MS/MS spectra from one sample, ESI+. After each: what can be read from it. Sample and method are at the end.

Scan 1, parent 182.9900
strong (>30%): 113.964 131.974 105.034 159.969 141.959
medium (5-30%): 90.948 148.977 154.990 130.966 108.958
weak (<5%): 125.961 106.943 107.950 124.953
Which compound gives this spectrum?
Reads as inorganic or metal-containing ion. (p = 0.80). Observed at 576 s.

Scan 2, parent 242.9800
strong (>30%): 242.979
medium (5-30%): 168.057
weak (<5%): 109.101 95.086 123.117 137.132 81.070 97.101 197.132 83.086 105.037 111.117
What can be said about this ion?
Unassigned. Observed at 577 s.

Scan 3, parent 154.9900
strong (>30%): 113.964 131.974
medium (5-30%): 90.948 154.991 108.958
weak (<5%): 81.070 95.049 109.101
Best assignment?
Reads as iron adduct ion (FeC4H7N2O+). (p = 0.92). Observed at 576 s.

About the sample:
Source given for the study: environmental samples
MS platform: Q Exactive
Setting: coral reef, Moorea
Extract: solid-phase extraction (PPL)
Material: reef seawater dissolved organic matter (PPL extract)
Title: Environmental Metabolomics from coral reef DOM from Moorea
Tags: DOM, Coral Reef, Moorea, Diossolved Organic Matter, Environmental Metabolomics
